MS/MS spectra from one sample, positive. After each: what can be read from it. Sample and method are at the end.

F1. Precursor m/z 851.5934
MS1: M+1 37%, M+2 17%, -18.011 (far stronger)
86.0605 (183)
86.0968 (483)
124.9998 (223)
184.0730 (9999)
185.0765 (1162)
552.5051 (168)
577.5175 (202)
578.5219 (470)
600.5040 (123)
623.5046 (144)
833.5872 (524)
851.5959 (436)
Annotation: Probably PC 40:6;O, C48H84NO9P, as [M+H]+. What was isolated is the M+1 isotope of that ion. Retention 7.5 min. Energy setting: 25.

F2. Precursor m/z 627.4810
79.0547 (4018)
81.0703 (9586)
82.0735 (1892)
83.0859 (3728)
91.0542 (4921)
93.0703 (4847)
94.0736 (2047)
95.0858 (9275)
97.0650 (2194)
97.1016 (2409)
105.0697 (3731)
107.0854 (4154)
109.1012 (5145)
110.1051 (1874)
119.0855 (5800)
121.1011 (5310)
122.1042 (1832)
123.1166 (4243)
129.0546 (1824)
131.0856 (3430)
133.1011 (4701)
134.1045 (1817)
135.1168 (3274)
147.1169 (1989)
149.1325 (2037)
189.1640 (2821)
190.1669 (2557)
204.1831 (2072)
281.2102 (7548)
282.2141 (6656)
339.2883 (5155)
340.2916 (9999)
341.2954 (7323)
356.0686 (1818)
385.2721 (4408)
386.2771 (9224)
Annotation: Ion formula probably C36H67O8+. The call may need more than this one scan. Retention 7.6 min. Energy setting: 25.
Assigned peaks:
79.0547: C6H7+
81.0703: C6H9+
83.0859: C6H11+
91.0542: C7H7+
93.0703: C7H9+
95.0858: C7H11+
97.0650: C6H9O+
97.1016: C7H13+
105.0697: C8H9+
107.0854: C8H11+
109.1012: C8H13+
119.0855: C9H11+
121.1011: C9H13+
123.1166: C9H15+
129.0546: C6H9O3+
131.0856: C10H11+
133.1011: C10H13+
135.1168: C10H15+
147.1169: C11H15+
149.1325: C11H17+
189.1640: C14H21+

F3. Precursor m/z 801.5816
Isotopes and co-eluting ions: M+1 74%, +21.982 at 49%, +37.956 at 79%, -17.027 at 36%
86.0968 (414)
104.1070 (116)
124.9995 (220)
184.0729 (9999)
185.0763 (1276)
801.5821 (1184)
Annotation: Ion formula probably C44H83NO9P+. What was isolated is the M+1 isotope of that ion. Retention 7.7 min. Energy setting: 25.

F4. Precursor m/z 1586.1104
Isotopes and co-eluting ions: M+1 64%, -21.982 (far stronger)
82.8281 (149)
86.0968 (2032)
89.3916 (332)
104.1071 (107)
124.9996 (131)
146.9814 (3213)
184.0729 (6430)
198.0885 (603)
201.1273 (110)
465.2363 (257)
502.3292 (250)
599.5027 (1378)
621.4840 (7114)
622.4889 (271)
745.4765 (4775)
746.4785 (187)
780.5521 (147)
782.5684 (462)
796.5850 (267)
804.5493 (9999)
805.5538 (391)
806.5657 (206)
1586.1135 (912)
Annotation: Ion formula probably C88H160N2NaO16P2+. Another ion of the same compound would help confirm this. Much of the strong signal is not assigned to this ion. Retention 8.0 min. Energy setting: 25.

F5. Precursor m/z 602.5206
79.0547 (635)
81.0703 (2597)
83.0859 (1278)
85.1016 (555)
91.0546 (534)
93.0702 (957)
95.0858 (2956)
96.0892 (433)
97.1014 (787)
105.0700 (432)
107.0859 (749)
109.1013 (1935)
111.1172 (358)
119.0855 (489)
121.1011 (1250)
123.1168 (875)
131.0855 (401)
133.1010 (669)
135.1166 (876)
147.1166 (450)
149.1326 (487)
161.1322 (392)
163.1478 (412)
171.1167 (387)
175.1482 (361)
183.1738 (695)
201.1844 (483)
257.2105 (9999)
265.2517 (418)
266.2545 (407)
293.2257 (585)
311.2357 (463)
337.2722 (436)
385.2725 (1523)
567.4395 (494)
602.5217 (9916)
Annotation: Fragments with one fitting formula: 135.1166 C10H15+, 133.1010 C10H13+, 123.1168 C9H15+, 121.1011 C9H13+, 109.1013 C8H13+, 107.0859 C8H11+, 97.1014 C7H13+, 95.0858 C7H11+, 93.0702 C7H9+, 91.0546 C7H7+, 85.1016 C6H13+, 83.0859 C6H11+, 81.0703 C6H9+, 79.0547 C6H7+. The spectrum may be mixed. Retention 8.0 min. Energy setting: 25.

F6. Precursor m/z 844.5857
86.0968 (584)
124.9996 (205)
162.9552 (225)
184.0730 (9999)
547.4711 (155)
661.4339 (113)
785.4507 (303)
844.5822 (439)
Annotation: Ion formula probably C49H83NO8P+. Retention 8.1 min. Energy setting: 25.
Assigned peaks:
86.0968: C5H12N+
184.0730: C5H15NO4P+
844.5822: precursor

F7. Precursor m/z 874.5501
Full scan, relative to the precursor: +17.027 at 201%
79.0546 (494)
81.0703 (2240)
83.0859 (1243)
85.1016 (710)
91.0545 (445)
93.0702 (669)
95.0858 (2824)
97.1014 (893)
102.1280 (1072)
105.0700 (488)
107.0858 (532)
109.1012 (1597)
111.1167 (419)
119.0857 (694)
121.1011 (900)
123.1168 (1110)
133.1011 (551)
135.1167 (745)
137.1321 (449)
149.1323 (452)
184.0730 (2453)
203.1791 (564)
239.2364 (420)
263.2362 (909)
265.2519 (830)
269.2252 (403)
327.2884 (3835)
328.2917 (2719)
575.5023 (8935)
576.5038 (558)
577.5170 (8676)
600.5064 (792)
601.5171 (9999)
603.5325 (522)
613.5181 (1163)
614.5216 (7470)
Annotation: Ion formula C46H82O13P+; adduct and structure open. What was isolated is the M+1 isotope of that ion. Retention 8.1 min. Energy setting: 25.

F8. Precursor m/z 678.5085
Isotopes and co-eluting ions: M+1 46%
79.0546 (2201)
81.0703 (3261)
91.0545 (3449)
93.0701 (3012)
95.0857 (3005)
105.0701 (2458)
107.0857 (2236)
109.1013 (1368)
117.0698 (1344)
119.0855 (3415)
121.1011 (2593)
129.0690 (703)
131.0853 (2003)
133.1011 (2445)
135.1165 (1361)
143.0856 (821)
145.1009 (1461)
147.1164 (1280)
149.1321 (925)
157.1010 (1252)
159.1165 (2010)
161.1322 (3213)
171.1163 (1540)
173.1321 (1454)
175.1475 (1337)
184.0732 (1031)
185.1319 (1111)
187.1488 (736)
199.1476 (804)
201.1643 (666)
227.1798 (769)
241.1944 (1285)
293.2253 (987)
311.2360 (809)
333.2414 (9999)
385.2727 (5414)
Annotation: Ion formula C43H68NO5+; adduct and structure open. Retention 8.1 min. Energy setting: 25.
Assigned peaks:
79.0546: C6H7+
81.0703: C6H9+
91.0545: C7H7+
93.0701: C7H9+
95.0857: C7H11+
105.0701: C8H9+
107.0857: C8H11+
109.1013: C8H13+
117.0698: C9H9+
119.0855: C9H11+
121.1011: C9H13+
131.0853: C10H11+
133.1011: C10H13+
135.1165: C10H15+
143.0856: C11H11+
145.1009: C11H13+
147.1164: C11H15+
149.1321: C11H17+
157.1010: C12H13+
159.1165: C12H15+
161.1322: C12H17+
171.1163: C13H15+
173.1321: C13H17+
175.1475: C13H19+
184.0732: C9H12O4+•
185.1319: C14H17+
187.1488: C14H19+
199.1476: C15H19+
201.1643: C15H21+
227.1798: C17H23+
241.1944: C18H25+
385.2727: C25H37O3+

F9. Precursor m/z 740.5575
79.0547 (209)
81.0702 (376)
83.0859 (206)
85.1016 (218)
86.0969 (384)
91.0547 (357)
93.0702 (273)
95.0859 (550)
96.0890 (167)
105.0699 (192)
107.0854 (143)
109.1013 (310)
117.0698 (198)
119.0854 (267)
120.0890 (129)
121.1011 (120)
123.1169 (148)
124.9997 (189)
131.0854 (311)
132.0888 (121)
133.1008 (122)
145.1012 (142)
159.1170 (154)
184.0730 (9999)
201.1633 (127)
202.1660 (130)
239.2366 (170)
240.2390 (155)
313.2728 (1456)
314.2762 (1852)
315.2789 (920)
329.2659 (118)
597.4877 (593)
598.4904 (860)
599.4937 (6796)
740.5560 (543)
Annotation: Probably PC O-34:4, C42H78NO7P, as [M+H]+. The spectrum may be mixed. Retention 8.1 min. Energy setting: 25.
Assigned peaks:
95.0859: C7H11+
184.0730: C5H15NO4P+
740.5560: precursor

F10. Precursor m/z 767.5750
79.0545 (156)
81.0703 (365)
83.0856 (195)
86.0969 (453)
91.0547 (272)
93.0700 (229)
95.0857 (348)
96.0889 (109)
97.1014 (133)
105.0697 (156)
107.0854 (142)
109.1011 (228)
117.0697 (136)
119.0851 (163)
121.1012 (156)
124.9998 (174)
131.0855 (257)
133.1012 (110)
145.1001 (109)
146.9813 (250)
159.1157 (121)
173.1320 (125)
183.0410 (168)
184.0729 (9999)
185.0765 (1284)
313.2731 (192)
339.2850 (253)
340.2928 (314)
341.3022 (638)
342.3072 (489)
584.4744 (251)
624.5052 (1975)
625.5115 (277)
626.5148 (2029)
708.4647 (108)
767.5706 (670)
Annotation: Ion formula C44H81NO7P+; adduct and structure open. What was isolated is the M+1 isotope of that ion. Retention 8.3 min. Energy setting: 25.

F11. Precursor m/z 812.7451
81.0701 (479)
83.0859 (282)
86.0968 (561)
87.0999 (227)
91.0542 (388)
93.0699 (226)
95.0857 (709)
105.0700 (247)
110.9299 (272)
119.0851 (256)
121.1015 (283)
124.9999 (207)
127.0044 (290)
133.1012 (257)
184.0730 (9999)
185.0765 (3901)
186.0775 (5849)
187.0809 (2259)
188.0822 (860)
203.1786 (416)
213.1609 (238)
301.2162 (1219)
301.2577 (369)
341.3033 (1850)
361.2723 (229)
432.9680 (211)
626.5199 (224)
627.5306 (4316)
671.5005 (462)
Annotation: Fragments with one fitting formula: 95.0857 C7H11+, 86.0968 C5H12N+. Retention 8.4 min. Energy setting: 25.

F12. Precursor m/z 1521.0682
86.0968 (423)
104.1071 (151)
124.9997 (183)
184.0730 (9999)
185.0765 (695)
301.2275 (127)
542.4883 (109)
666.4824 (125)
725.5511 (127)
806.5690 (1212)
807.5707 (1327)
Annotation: Ion formula probably C84H152N3O16P2+. Retention 8.4 min. Energy setting: 25.
Assigned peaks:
86.0968: C5H12N+

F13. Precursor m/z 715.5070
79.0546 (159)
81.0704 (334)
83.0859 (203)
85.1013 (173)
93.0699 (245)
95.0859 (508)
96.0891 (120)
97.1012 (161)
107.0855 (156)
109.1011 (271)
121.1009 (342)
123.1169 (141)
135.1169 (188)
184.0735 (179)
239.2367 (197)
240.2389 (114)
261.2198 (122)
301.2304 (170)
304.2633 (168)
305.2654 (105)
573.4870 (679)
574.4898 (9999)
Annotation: Ion formula probably C39H73NO8P+. What was isolated is the M+1 isotope of that ion. Retention 8.4 min. Energy setting: 25.

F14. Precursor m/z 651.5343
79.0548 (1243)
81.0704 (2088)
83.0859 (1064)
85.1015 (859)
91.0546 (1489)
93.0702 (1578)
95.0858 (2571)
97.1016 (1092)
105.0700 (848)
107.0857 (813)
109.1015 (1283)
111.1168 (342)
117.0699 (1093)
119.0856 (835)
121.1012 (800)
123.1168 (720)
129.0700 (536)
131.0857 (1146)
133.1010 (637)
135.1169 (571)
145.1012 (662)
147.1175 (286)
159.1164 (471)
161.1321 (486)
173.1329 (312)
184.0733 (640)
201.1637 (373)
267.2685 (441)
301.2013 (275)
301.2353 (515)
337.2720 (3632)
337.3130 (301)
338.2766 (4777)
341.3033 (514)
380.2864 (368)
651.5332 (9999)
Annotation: Fragments with one fitting formula: 173.1329 C13H17+, 161.1321 C12H17+, 159.1164 C12H15+, 147.1175 C11H15+, 145.1012 C11H13+, 135.1169 C10H15+, 133.1010 C10H13+, 131.0857 C10H11+, 129.0700 C10H9+, 123.1168 C9H15+, 121.1012 C9H13+, 119.0856 C9H11+, 117.0699 C9H9+, 111.1168 C8H15+, 109.1015 C8H13+, 107.0857 C8H11+, 105.0700 C8H9+, 97.1016 C7H13+, 95.0858 C7H11+, 93.0702 C7H9+, 91.0546 C7H7+, 85.1015 C6H13+, 83.0859 C6H11+, 81.0704 C6H9+, 79.0548 C6H7+. Possible markers: 91.0546 (benzyl or tropylium). Retention 8.4 min. Energy setting: 25.

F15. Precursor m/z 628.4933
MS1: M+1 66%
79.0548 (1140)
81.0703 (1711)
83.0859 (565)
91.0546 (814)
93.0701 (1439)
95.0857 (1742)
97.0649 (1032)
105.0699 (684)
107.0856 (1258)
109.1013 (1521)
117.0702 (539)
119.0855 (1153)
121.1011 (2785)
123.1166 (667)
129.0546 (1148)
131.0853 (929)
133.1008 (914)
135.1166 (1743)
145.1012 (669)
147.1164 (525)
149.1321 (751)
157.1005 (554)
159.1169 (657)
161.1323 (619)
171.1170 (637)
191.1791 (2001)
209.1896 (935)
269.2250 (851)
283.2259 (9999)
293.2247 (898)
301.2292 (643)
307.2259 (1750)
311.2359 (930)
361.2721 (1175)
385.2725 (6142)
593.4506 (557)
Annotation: Ion formula C39H66NO5+; adduct and structure open. Retention 8.4 min. Energy setting: 25.

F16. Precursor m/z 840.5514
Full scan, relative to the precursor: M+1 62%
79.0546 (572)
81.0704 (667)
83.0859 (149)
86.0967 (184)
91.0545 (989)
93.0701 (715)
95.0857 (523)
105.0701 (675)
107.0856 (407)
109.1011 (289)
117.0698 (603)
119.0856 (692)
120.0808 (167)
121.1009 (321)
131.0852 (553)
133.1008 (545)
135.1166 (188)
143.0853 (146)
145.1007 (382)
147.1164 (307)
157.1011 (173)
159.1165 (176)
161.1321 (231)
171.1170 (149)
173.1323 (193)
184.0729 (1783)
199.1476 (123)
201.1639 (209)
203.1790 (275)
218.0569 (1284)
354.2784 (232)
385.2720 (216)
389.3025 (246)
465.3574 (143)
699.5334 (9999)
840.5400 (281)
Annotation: Ion formula C49H79NO8P+; adduct and structure open. Retention 8.5 min. Energy setting: 25.

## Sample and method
MS platform: Thermo Q Exactive Plus Orbitrap
This injection: method: positive mode, reversed phase C18; run type: pooled QC; material: Liver; chromatography: Reversed phase; ACQUITY UPLC CSH C18 (100 x 2.1mm,1.7um)
Title: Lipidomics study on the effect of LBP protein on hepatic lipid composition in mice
